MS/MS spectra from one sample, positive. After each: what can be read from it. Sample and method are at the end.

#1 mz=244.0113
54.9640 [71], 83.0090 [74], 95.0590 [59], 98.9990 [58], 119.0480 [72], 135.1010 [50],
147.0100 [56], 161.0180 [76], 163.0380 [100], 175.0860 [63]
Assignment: No confident formula. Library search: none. Retention 1720 s.

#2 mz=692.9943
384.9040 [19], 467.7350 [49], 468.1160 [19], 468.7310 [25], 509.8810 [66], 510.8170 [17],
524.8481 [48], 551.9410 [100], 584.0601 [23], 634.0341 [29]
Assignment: Likely inorganic or metal-containing ion. Retention 1711 s.

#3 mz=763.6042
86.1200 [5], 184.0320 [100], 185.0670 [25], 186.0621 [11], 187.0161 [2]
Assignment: Best ion formula, uncertain: C42H85NO8P+. The selected precursor is its M+1 isotope peak. Retention 1712 s.

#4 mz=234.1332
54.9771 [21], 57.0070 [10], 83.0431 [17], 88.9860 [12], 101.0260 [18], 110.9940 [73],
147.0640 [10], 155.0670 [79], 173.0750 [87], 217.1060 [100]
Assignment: The ion is C10H20NO5+. Retention 1711 s.

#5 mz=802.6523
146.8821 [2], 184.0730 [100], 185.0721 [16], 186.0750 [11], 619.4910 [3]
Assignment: Best ion formula, uncertain: C45H90N2O7P+. The selected precursor is its M+1 isotope peak. Retention 1718 s.

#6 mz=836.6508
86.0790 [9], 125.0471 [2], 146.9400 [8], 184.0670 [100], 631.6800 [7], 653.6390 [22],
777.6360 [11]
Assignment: Best ion formula, uncertain: C49H91NO7P+. Some main peaks are unassigned, so the spectrum may be mixed. Retention 1716 s.

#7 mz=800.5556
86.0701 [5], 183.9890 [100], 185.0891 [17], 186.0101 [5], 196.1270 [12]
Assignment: Likely the lipid PE O-40:6 (C45H80NO7P, [M+Na]+). This ion alone may not settle the call. Retention 1704 s.

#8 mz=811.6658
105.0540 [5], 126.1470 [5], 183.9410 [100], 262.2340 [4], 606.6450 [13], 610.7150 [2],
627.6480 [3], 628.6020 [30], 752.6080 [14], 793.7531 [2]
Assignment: Best ion formula, uncertain: C47H92N2O6P+. This ion alone may not settle the call. Some main peaks are unassigned, so the spectrum may be mixed. Retention 1709 s.

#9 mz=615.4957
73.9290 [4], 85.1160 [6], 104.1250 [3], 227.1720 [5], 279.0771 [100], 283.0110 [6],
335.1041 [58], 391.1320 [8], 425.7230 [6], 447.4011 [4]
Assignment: Best ion formula, uncertain: C37H68NaO5+. This ion alone may not settle the call. Retention 1713 s.

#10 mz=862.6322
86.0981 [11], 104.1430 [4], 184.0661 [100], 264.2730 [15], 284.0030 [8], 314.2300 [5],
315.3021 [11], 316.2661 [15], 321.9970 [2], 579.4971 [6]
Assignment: Best ion formula, uncertain: C50H89NO8P+. This scan alone may not settle the call. Retention 1704 s.

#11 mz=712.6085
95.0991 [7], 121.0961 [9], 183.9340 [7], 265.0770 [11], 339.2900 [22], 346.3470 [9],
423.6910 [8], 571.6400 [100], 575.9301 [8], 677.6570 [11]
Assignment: Best ion formula, uncertain: C42H82NO7+. Some main peaks are unassigned, so the spectrum may be mixed. Retention 1705 s.

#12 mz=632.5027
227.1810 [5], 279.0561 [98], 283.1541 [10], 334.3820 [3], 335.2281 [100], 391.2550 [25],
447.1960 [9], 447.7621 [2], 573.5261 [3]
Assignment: Ranked ion formulas (unconfirmed): C35H71NO6P+ (47% of fragment height). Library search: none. Retention 1710 s.

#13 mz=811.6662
86.2521 [9], 125.1721 [4], 184.1690 [100] "C11H22NO+", 184.9670 [39], 185.9660 [12]
Assignment: Likely the lipid SM 42:3;O2 (C47H91N2O6P, [M+H]+). This ion alone may not settle the call. Retention 1710 s.

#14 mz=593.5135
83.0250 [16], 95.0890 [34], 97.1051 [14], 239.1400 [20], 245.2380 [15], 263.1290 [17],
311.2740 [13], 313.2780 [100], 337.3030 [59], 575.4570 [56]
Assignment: Best ion formula, uncertain: C37H69O5+. Some main peaks are unassigned, so the spectrum may be mixed. Retention 1716 s.

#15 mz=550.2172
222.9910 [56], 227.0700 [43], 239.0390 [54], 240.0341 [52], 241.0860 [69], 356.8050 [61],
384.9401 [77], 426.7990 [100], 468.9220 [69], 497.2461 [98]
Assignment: No confident formula. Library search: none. Retention 1715 s.

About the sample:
Sample origin: Homo sapiens
MS platform: Orbitrap Eclipse
This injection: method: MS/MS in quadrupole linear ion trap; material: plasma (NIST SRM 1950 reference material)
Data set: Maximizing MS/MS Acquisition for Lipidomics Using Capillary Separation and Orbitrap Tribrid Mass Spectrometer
Tags: lipidomics, nanoLC, tribrid instrument
Accession: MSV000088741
